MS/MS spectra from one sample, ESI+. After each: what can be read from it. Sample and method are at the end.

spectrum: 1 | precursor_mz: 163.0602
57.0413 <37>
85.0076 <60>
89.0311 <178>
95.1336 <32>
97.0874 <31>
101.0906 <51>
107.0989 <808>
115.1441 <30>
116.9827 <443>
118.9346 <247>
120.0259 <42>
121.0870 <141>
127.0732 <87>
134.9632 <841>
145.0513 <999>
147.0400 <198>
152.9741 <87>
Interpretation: Tentative composition C6H11O5+. Another ion of the same compound would help confirm this. Some main peaks are unassigned, so the spectrum may be mixed. tR 9.1 min. Energy setting: 35.

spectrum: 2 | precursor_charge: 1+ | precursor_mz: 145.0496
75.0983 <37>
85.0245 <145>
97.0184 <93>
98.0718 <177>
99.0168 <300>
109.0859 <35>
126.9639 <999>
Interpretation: Tentative composition C6H9O4+. A better scan would help confirm this. Some main peaks are unassigned, so the spectrum may be mixed. tR 9.1 min. Energy setting: 35.

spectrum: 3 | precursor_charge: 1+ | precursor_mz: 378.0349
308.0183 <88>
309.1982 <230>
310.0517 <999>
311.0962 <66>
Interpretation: Likely inorganic or metal-containing ion. A better scan would help confirm this. (p = 0.78). tR 9.1 min. Energy setting: 35.

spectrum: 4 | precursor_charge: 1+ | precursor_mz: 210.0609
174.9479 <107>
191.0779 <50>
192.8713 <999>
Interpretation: Likely inorganic or metal-containing ion. A better scan would help confirm this. (p = 0.78). tR 9.2 min. Energy setting: 35.

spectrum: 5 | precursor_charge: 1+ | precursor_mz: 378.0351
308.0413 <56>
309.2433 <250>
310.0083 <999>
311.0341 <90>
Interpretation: Likely inorganic or metal-containing ion. A better scan would help confirm this. (p = 0.78). tR 9.1 min. Energy setting: 35.

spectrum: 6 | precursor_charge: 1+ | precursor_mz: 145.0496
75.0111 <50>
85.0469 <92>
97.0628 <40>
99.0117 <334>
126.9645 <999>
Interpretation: Tentative composition C6H9O4+. A better scan would help confirm this. Some main peaks are unassigned, so the spectrum may be mixed. tR 9.1 min. Energy setting: 35.

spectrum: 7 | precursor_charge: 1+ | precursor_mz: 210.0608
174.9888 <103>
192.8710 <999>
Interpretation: Likely inorganic or metal-containing ion. A better scan would help confirm this. (p = 0.78). tR 9.1 min. Energy setting: 35.

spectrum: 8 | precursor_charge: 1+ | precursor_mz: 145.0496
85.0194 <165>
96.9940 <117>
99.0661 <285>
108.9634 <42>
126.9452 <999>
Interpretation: Tentative composition C6H9O4+. A better scan would help confirm this. Some main peaks are unassigned, so the spectrum may be mixed. tR 9.1 min. Energy setting: 35.

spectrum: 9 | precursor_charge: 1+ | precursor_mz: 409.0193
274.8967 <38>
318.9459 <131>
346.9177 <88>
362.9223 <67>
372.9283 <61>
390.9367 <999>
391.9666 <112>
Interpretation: Likely inorganic or metal-containing ion. A better scan would help confirm this. (p = 0.78). tR 9.1 min. Energy setting: 35.

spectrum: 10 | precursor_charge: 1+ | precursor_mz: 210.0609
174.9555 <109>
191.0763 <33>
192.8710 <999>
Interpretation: Likely inorganic or metal-containing ion. A better scan would help confirm this. (p = 0.78). tR 9.1 min. Energy setting: 35.

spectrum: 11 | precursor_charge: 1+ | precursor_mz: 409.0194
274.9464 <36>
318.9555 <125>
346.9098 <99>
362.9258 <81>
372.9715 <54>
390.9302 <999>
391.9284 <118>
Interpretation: Likely inorganic or metal-containing ion. (p = 0.65). tR 9.1 min. Energy setting: 35.

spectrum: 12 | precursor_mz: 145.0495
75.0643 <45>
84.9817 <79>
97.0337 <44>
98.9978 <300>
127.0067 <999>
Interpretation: Tentative composition C6H9O4+. Some main peaks are unassigned, so the spectrum may be mixed. tR 9.0 min. Energy setting: 35.

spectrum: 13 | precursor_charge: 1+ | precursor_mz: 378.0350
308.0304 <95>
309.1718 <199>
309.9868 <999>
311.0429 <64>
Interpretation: Likely inorganic or metal-containing ion. A better scan would help confirm this. (p = 0.78). tR 9.2 min. Energy setting: 35.

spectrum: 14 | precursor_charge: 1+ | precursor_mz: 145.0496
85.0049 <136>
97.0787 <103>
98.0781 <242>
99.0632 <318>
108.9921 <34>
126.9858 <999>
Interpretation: Tentative composition C6H9O4+. A better scan would help confirm this. Some main peaks are unassigned, so the spectrum may be mixed. tR 9.2 min. Energy setting: 35.

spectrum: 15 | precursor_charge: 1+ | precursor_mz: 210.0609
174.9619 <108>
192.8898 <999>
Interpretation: Likely inorganic or metal-containing ion. A better scan would help confirm this. (p = 0.78). tR 9.1 min. Energy setting: 35.

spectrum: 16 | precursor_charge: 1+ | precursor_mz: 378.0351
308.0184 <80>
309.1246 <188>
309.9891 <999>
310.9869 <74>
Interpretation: Likely inorganic or metal-containing ion. A better scan would help confirm this. (p = 0.78). tR 9.1 min. Energy setting: 35.

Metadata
Listed for the study as a whole: Jatropha curcas, blank sample
MS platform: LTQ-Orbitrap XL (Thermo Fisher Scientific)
Sample: organism: Jatropha curcas; isolate: KDRI2022_SE15_JC0003; dev stage: stage 3; tissue: fruit
Study: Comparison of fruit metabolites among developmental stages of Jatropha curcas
